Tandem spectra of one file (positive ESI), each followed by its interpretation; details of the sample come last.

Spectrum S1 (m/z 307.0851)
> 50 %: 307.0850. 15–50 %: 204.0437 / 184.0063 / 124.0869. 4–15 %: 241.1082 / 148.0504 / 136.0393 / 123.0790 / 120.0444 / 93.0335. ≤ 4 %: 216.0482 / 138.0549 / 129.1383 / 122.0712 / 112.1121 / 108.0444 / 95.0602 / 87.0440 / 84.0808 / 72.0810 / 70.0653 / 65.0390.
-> [M+H]+ of C13H14N4O3S, probably Cc1cc(C)nc(NS(=O)(=O)c2ccc(NC=O)cc2)n1. Likely class: Benzene and substituted derivatives. Elutes at 139 s.
Possible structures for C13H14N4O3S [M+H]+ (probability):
Cc1cc(C)nc(NS(=O)(=O)c2ccc(NC=O)cc2)n1: 0.73
none of these: 0.27

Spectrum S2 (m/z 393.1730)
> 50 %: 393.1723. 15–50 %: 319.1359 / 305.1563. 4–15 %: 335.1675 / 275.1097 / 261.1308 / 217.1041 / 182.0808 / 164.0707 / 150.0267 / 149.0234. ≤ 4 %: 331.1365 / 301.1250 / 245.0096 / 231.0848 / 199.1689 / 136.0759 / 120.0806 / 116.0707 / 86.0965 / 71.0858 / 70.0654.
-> Mass differences fit C5H8O4 to 261.1308. Best ion formula, uncertain: C15H30NaO10+. Elutes at 139 s.

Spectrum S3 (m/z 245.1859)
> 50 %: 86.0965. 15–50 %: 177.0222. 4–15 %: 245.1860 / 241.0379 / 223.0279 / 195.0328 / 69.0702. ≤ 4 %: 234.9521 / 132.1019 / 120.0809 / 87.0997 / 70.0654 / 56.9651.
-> [M+H]+ of C12H24N2O3; a weak lead is Leucylleucine, CC(C)CC(N)C(=O)NC(CC(C)C)C(=O)O or something close to it. Likely class: Carboxylic acids and derivatives. Elutes at 141 s.

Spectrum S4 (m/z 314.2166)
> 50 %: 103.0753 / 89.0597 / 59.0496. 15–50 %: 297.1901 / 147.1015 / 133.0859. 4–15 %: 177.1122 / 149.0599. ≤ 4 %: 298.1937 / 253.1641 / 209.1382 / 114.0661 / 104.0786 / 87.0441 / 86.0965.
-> Mass differences fit NH3 to 297.1901. [M+NH4]+ of C13H28O7, probably hexaethylene glycol monomethyl ether, COCCOCCOCCOCCOCCOCCO. Likely class: Organooxygen compounds. Elutes at 142 s.
Possible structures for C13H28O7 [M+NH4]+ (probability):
hexaethylene glycol monomethyl ether, COCCOCCOCCOCCOCCOCCO: 0.78
none of these: 0.22

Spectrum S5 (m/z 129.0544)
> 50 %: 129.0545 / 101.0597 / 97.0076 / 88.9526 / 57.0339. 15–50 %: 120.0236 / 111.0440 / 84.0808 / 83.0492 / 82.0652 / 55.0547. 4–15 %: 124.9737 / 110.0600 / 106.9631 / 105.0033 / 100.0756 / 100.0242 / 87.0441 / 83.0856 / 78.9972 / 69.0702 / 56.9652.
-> Mass differences fit H2O to 111.0440, CO to 101.0597, CH2O2 to 83.0492, C2H2O3 to 55.0547. Low-mass fragments fit 111.0440 C6H7O2+, 101.0597 C5H9O2+, 83.0492 C5H7O+, 57.0339 C3H5O+, 55.0547 C4H7+. Elutes at 143 s.

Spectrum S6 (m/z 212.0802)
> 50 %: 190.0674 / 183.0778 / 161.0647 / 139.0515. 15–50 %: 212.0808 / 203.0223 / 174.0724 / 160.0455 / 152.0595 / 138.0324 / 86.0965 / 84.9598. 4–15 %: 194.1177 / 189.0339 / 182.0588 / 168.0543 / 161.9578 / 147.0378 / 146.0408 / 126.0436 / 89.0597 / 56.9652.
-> Mass differences fit C2H4O2 to 152.0595. Low-mass fragments fit 89.0597 C4H9O2+. Elutes at 143 s.

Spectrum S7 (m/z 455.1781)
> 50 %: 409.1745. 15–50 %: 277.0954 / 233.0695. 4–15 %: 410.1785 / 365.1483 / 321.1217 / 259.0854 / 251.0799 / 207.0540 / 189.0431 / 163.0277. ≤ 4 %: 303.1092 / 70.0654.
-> Reads as metal adduct ion. Elutes at 143 s.

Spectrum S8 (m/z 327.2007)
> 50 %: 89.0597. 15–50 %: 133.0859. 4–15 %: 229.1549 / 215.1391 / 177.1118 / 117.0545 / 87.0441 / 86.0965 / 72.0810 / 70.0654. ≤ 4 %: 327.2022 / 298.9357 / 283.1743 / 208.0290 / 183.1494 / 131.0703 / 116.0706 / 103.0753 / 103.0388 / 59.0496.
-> Low-mass fragments fit 117.0545 C5H9O3+, 89.0597 C4H9O2+, 87.0441 C4H7O2+, 72.0810 C4H10N+, 70.0654 C4H8N+. Commonly read as 89.0597 (polyethylene glycol unit), though other structures fit. Elutes at 144 s.

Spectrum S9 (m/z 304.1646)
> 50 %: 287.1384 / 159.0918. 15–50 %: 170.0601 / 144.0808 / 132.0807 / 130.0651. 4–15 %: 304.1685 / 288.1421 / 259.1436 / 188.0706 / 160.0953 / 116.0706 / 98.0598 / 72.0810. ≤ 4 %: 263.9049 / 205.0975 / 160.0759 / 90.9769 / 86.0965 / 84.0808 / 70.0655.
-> Mass differences fit NH3 to 287.1384. [M+H]+ of C16H21N3O3; probably tryptophylvaline, CC(C)C(NC(=O)C(N)Cc1c[nH]c2ccccc12)C(=O)O or a near isomer. Likely class: Carboxylic acids and derivatives. Elutes at 147 s.
Possible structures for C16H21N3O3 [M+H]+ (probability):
tryptophylvaline, CC(C)C(NC(=O)C(N)Cc1c[nH]c2ccccc12)C(=O)O: 0.75
none of these: 0.25

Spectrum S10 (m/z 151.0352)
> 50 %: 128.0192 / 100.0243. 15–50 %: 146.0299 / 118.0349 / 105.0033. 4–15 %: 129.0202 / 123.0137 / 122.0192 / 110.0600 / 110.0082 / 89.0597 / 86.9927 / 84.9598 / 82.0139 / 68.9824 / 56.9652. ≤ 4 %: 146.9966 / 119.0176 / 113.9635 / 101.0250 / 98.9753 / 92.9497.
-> Likely magnesium adduct ion: MgC5H7N2O2+. This scan alone may not settle the call. Elutes at 147 s.

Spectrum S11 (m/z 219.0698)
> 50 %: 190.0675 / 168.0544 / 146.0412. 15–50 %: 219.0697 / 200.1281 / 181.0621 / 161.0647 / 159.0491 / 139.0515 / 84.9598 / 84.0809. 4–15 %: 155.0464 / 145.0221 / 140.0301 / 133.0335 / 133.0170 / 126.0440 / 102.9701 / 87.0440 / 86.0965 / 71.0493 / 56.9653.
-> Mass differences fit C2H4O2 to 159.0491. Low-mass fragments fit 87.0440 C4H7O2+, 71.0493 C4H7O+. Elutes at 148 s.

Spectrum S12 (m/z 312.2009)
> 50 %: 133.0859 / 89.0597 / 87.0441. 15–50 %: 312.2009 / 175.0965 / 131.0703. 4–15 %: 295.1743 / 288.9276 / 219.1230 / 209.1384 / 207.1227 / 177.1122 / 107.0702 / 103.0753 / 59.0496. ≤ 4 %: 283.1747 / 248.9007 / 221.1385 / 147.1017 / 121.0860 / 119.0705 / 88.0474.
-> Likely formula C13H26O7 ([M+NH4]+, ion C13H30NO7+). Elutes at 149 s.
Possible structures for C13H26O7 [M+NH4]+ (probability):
COCCOCCOCCOCCOCCC(=O)OC: 0.29
OCCOCCOCCOCCOCCOCC1CO1: 0.04
COCCOCCOCCOCCOCCOCC=O: 0.04
none of these: 0.63

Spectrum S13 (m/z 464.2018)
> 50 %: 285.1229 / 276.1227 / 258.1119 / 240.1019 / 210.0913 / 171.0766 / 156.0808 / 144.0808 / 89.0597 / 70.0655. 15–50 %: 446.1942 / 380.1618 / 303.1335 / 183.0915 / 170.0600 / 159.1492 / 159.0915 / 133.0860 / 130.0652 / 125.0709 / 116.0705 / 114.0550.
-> Likely formula C22H29N3O8 ([M+H]+, ion C22H30N3O8+). Elutes at 150 s.
Possible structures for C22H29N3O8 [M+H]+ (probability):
O=C(CNC(Cc1c[nH]c2ccccc12)C(=O)N1CCCC1C(=O)O)C(O)C(O)C(O)CO (in silico): 0.08
NC(Cc1cn(C2OC(CO)C(O)C(O)C2O)c2ccccc12)C(=O)N1CCCC1C(=O)O (in silico): 0.03
none of these: 0.89

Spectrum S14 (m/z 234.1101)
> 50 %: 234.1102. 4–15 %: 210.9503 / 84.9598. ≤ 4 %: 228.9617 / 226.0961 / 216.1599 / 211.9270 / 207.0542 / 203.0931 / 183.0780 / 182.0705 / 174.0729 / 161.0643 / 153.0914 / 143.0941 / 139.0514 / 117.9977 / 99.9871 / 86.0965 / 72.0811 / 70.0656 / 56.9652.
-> The ion is C11H17NNaO3+. This ion alone may not settle the call. Elutes at 150 s.

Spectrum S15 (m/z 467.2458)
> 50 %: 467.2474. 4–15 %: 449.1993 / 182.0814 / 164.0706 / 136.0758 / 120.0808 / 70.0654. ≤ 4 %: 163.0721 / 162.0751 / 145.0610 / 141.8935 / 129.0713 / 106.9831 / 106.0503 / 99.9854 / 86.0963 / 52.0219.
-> Low-mass fragments fit 145.0610 C5H9N2O3+, 136.0758 C8H10NO+, 120.0808 C8H10N+, 106.0503 C3H8NO3+, 70.0654 C4H8N+. Commonly read as 136.0758 (tyrosine immonium), 120.0808 (phenylalanine immonium), 70.0654 (proline immonium), though other structures fit. Elutes at 151 s.

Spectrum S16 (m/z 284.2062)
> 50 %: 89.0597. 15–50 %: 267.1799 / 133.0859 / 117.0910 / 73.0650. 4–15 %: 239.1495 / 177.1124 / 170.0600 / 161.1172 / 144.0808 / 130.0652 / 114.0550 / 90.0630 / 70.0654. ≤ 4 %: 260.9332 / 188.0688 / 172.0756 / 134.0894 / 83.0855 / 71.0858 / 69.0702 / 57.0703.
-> Mass differences fit NH3 to 267.1799, C2H7N to 239.1495. [M+NH4]+ of C12H26O6; best candidate, uncertain: 3,6,9,12,15-Pentaoxaheptadecan-1-ol, CCOCCOCCOCCOCCOCCO. Likely class: Organooxygen compounds. Elutes at 152 s.
Possible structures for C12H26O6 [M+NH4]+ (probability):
3,6,9,12,15-Pentaoxaheptadecan-1-ol, CCOCCOCCOCCOCCOCCO: 0.60
none of these: 0.40

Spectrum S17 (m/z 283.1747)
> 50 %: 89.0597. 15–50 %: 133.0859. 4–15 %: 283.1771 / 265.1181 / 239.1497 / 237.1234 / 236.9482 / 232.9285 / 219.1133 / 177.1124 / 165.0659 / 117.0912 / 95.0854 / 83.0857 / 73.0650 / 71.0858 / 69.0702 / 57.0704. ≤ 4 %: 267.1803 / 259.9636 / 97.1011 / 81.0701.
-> [M+H]+ of C12H26O7; best candidate, uncertain: Hexaethylene glycol, OCCOCCOCCOCCOCCOCCO. Elutes at 152 s.
Possible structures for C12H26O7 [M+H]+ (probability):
Hexaethylene glycol, OCCOCCOCCOCCOCCOCCO: 0.58
none of these: 0.42

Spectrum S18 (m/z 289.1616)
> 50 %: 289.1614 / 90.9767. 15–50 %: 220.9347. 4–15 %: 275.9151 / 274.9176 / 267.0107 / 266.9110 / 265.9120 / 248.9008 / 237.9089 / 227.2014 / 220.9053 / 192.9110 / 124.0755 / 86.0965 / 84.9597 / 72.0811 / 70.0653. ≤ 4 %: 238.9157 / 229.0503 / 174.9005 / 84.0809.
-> The ion is C12H26NaO6+. This ion alone may not settle the call. Some main peaks are unassigned, so the spectrum may be mixed. Elutes at 153 s.

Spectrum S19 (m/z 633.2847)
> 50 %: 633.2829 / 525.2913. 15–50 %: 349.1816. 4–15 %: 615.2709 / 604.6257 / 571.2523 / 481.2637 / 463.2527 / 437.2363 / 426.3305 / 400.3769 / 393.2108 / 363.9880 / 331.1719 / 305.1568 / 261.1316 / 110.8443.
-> Best ion formula, uncertain: C27H42N6NaO10+. This ion alone may not settle the call. Elutes at 153 s.

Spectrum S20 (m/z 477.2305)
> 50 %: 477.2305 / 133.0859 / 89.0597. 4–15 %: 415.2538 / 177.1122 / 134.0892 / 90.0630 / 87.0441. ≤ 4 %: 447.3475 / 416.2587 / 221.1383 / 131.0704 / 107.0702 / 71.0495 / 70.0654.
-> Best ion formula, uncertain: C21H34N4NaO7+. This ion alone may not settle the call. Elutes at 153 s.

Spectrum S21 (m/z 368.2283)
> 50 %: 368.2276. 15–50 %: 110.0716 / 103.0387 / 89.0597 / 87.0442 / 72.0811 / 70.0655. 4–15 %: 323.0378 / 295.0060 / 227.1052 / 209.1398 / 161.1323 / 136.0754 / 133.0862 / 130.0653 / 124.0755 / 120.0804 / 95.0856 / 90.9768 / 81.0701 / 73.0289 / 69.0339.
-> Best ion formula, uncertain: C17H30N5O4+. This scan alone may not settle the call. Elutes at 154 s.
Possible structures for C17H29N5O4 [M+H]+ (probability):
CCC(C)C(NC(=O)C(N)Cc1cnc[nH]1)C(=O)NC(C(=O)O)C(C)C: 0.07
CC(C)CC(N)C(=O)NC(Cc1cnc[nH]1)C(=O)NC(C(=O)O)C(C)C: 0.05
none of these: 0.88

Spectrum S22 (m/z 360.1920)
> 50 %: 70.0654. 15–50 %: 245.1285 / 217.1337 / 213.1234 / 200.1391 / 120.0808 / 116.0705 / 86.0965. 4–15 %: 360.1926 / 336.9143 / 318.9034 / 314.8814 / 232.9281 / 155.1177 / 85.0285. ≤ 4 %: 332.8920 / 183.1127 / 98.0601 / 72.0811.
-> [M+H]+ of C19H25N3O4; probably Phe-Pro-Pro, NC(Cc1ccccc1)C(=O)N1CCCC1C(=O)N1CCCC1C(=O)O or a near isomer. Likely class: Polypeptides. Elutes at 154 s.
Possible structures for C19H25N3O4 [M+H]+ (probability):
Phe-Pro-Pro, NC(Cc1ccccc1)C(=O)N1CCCC1C(=O)N1CCCC1C(=O)O: 0.72
none of these: 0.28

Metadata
Sample origin: Homo sapiens
MS platform: Q Exactive
Study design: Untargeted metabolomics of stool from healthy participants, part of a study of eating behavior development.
Sample: method: C18 RP-UHPLC, Q Exactive, positive mode; material: stool; extract: ethanol-water (9:1); clinical group: healthy
Dataset: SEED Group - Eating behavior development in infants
